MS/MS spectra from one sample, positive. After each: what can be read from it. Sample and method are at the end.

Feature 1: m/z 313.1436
149.023 100% C8H5O3+; 91.056 81%; 313.144 34% precursor; 205.086 28% C12H13O3+; 239.070 4%
Annotation: Likely Benzyl butyl phthalate, CCCCOC(=O)c1ccccc1C(=O)OCc1ccccc1 or a close isomer (C19H20O4, [M+H]+). Class: Benzene and substituted derivatives. Estimated probability 0.81. RT 1.0 min.
Structure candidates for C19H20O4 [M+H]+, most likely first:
  Benzyl butyl phthalate, CCCCOC(=O)c1ccccc1C(=O)OCc1ccccc1: 45%
  other: 55%

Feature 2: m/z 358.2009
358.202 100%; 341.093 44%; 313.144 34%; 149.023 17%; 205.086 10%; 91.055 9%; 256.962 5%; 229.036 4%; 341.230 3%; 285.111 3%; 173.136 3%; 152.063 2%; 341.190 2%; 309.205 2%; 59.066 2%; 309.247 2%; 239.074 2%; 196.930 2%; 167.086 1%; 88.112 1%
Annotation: Neutral losses: C2H7N to 313.144. Small ions: 91.055 C7H7+. Often a marker: 91.055 (benzyl or tropylium); isomers are possible. RT 1.0 min.

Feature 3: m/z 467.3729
467.373 100% precursor; 431.353 74% C28H47O3+; 413.342 43% C28H45O2+; 449.362 42% C28H49O4+; 389.336 21%; 347.150 20%; 449.342 19%; 450.284 16%; 403.350 16%; 395.328 15%; 432.315 15%; 413.321 11%; 368.226 9%; 407.171 8%; 407.188 8%; 414.302 7%; 407.214 6%; 305.254 6%; 201.240 5%; 450.180 5%; 109.103 5%; 279.225 5%; 333.267 5%; 311.260 5% C19H35O3+; 301.217 4%; 291.231 4% C19H31O2+; 288.240 4%; 123.117 4% C9H15+
Annotation: Best ion formula, uncertain: C28H51O5+. Estimated probability 0.80. RT 1.0 min.

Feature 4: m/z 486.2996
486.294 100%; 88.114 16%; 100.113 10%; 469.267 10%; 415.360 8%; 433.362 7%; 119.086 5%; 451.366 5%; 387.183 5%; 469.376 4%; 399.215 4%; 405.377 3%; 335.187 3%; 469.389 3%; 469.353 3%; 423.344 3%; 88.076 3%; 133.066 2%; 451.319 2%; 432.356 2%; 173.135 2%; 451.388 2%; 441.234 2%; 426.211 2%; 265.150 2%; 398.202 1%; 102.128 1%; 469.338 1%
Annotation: Small ions: 119.086 C9H11+, 102.128 C6H16N+, 100.113 C6H14N+, 88.076 C4H10NO+. RT 1.0 min.

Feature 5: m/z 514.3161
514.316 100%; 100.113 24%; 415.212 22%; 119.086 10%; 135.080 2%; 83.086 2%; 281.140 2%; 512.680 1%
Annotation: Formula candidates: C30H44NO6+, score 0.54. Under C30H44NO6+: assigned ions: 415.212 C24H31O6+, 281.140 C15H21O5+, 135.080 C9H11O+, 119.086 C9H11+, 100.113 C6H14N+, 83.086 C6H11+. RT 1.0 min.

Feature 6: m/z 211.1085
98.984 100% H4O4P+; 169.081 26%; 169.103 22%; 127.060 21%; 80.976 20%; 155.088 7%; 149.057 7%; 169.117 5%; 151.032 5%; 127.048 4%; 84.079 4%
Annotation: C8H20O4P+; most likely C8H19O4P as [M+H]+. No structure assigned. Class: Organic phosphoric acids and derivatives. A better scan would help confirm this. Estimated probability 0.85. RT 1.0 min.
Structure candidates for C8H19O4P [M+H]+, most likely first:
  Di-n-butyl phosphate, CCCCOP(=O)(O)OCCCC: 35%
  butyl 2-methylpropyl hydrogen phosphate, CCCCOP(=O)(O)OCC(C)C: 4%
  Octyl dihydrogen phosphate, CCCCCCCCOP(=O)(O)O: 3%
  other: 58%

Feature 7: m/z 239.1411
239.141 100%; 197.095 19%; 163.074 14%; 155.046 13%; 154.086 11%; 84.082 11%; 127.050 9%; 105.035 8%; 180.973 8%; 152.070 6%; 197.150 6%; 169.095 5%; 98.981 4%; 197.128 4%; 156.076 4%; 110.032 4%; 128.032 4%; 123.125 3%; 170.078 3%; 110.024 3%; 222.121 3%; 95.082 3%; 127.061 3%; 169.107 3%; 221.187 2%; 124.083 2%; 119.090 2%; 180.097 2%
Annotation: Neutral losses: C3H6 to 197.095. Small ions: 110.024 C5H4NO2+, 84.082 C5H10N+. Often a marker: 84.082 (lysine or pipecolate immonium); isomers are possible. RT 1.0 min.

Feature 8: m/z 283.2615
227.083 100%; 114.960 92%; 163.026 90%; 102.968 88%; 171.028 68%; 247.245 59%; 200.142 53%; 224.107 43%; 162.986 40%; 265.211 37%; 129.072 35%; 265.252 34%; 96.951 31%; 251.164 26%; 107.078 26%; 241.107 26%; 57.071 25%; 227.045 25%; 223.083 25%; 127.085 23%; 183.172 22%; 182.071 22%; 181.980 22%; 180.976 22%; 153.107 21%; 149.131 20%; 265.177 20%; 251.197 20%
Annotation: Best ion formula, uncertain: C18H35O2+. A better scan would help confirm this. Some main peaks are unassigned, so the spectrum may be mixed. RT 1.1 min.

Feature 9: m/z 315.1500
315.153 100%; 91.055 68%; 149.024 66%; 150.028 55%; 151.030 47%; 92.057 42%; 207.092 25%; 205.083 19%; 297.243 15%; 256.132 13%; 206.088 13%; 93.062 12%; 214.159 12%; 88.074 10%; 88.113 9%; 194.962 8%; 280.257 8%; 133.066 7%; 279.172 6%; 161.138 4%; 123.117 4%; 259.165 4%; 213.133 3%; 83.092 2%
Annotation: Best ion formula, uncertain: C19H21O4+. What was isolated is the M+2 isotope of that ion. RT 1.1 min.

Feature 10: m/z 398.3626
100.113 100% C6H14N+; 264.131 64%; 135.080 51% C9H11O+; 119.086 45% C9H11+; 263.127 42%; 207.102 36%; 208.104 34%; 136.084 29%; 120.089 28%; 107.085 22% C8H11+; 133.064 20% C9H9O+; 85.029 15% C4H5O2+; 134.068 12%; 132.140 9%; 108.090 9%; 339.255 8%; 363.285 8%; 83.088 8%; 200.113 8%; 158.104 7%; 149.096 7% C10H13O+; 381.214 7%; 171.116 7%; 381.309 7%; 101.023 7% C4H5O3+; 338.207 7%; 145.103 7%; 173.093 6%
Annotation: Ion formula C24H48NO3+; adduct and structure open. A better scan would help confirm this. Estimated probability 0.93. RT 1.1 min.

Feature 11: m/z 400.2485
88.113 100% C5H14N+; 400.249 25% precursor; 88.077 23% C4H10NO+; 233.117 18% C14H17O3+; 133.065 16% C9H9O+; 187.111 8% C13H15O+; 383.178 8%; 337.180 7%; 159.117 4%; 119.085 4%
Annotation: Best ion formula, uncertain: C22H35NNaO4+. This ion alone may not settle the call. Estimated probability 0.74. RT 1.1 min.

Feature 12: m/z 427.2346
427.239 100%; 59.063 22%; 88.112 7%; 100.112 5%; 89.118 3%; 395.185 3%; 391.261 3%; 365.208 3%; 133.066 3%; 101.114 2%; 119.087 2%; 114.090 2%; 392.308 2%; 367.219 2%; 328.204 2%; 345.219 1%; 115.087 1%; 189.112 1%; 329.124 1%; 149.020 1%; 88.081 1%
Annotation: Small ions: 115.087 C5H11N2O+, 100.112 C6H14N+, 88.112 C5H14N+. RT 1.1 min.

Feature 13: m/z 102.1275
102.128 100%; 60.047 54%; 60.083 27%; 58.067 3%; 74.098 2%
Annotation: Best ion formula, uncertain: C6H16N+. RT 1.1 min.

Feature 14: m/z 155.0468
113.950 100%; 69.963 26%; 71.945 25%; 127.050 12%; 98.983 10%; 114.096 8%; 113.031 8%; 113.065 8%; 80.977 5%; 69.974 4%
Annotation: Reads as inorganic or metal-containing ion. Estimated probability 0.80. RT 1.1 min.

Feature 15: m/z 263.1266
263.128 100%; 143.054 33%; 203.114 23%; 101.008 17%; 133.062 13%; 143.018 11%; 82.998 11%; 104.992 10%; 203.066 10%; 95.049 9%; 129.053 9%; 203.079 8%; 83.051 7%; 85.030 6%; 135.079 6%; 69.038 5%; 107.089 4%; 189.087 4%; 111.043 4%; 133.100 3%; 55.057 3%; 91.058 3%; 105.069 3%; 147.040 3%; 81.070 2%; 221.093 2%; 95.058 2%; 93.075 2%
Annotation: Best ion formula, uncertain: C15H19O4+. A better scan would help confirm this. RT 1.1 min.

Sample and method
Organism or sample type: Homo sapiens
Clinical group: healthy control
Method: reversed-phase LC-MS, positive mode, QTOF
Treatment: peak exercise
Material: plasma
Title: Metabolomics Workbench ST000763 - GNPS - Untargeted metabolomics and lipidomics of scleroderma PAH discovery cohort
